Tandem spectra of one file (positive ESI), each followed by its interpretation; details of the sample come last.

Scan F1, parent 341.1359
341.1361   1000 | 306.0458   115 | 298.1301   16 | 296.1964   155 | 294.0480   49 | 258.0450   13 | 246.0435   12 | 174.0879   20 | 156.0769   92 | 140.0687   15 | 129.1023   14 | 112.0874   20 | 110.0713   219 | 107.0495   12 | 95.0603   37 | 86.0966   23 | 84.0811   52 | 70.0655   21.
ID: By mass alone: 95.0603 C5H7N2+, 86.0966 C5H12N+, 84.0811 C5H10N+, 70.0655 C4H8N+. Commonly read as 84.0811 (lysine or pipecolate immonium), though other structures fit. Retention time: 0.8 min.

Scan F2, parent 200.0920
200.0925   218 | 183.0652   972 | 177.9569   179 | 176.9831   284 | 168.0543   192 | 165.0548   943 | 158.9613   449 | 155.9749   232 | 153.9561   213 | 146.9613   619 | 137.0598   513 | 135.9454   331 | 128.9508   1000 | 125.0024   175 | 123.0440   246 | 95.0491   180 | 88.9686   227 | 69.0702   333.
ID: Composition C9H14NO4+; not identified further. Retention time: 0.8 min.

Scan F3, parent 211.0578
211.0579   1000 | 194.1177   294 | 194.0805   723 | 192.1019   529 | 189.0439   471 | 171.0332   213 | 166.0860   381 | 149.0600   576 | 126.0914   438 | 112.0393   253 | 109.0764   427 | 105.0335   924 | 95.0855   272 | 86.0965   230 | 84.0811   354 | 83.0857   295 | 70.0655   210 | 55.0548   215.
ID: By mass alone: 83.0857 C6H11+, 55.0548 C4H7+. Retention time: 0.8 min.

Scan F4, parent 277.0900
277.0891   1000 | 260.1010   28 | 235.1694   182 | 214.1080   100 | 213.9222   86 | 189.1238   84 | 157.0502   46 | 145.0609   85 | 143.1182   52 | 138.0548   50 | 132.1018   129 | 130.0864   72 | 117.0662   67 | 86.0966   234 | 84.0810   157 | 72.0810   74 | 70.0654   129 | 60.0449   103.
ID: By mass alone: 86.0966 C5H12N+, 84.0810 C5H10N+, 72.0810 C4H10N+, 70.0654 C4H8N+, 60.0449 C2H6NO+. Commonly read as 86.0966 (leucine or isoleucine immonium), 84.0810 (lysine or pipecolate immonium), 70.0654 (proline immonium), though other structures fit. Retention time: 0.8 min.

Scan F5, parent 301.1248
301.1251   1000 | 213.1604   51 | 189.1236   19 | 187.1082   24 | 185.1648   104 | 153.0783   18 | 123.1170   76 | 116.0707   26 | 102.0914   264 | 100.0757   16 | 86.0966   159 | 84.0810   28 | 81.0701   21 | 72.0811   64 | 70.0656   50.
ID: By mass alone: 123.1170 C9H15+, 86.0966 C5H12N+, 84.0810 C5H10N+, 81.0701 C6H9+, 72.0811 C4H10N+, 70.0656 C4H8N+. Commonly read as 86.0966 (leucine or isoleucine immonium), 70.0656 (proline immonium), though other structures fit. Retention time: 0.8 min.

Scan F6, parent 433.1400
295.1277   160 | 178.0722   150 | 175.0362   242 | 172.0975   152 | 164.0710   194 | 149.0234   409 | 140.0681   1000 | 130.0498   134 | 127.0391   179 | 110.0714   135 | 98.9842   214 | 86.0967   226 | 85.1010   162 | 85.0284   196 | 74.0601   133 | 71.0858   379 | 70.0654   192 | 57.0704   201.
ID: By mass alone: 172.0975 C8H14NO3+, 130.0498 C5H8NO3+, 86.0967 C5H12N+, 85.1010 C6H13+, 85.0284 C4H5O2+, 74.0601 C3H8NO+, 71.0858 C5H11+, 70.0654 C4H8N+, 57.0704 C4H9+. Commonly read as 86.0967 (leucine or isoleucine immonium), 70.0654 (proline immonium), though other structures fit. Retention time: 0.8 min.

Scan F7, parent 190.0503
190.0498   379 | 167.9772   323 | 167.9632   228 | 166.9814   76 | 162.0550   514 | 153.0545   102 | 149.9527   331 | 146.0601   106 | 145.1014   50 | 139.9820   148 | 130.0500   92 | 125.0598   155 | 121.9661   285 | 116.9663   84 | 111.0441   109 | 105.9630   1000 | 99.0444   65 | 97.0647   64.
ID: Composition C10H8NO3+; not identified further. A better scan would help confirm this. Some main peaks are unassigned, so the spectrum may be mixed. Retention time: 0.8 min.

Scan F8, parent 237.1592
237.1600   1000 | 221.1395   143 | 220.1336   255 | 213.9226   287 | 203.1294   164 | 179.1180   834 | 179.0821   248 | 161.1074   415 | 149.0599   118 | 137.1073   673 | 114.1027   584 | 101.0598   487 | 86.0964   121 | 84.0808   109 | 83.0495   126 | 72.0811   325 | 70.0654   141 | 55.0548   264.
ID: Ion C13H21N2O2+, likely [M+H]+ of C13H20N2O2; structure open. (p = 0.73). Retention time: 0.8 min.
Peaks:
- m/z 237.1600 C13H21N2O2+ precursor
- m/z 220.1336 C13H18NO2+
- m/z 203.1294 C13H17NO+•
- m/z 179.1180 C10H15N2O+
- m/z 179.0821 C9H11N2O2+
- m/z 161.1074 C10H13N2+
- m/z 149.0599 C9H9O2+
- m/z 137.1073 C8H13N2+
- m/z 101.0598 C5H9O2+
- m/z 86.0964 C5H12N+
- m/z 84.0808 C5H10N+
- m/z 83.0495 C5H7O+
- m/z 72.0811 C4H10N+
- m/z 70.0654 C4H8N+
- m/z 55.0548 C4H7+

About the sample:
Organism: Rattus norvegicus
Instrument: Q Exactive
Study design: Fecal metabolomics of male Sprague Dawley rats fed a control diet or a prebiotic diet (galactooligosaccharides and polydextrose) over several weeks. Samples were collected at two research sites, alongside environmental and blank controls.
This injection: material: feces
Title: ONR RatStudy
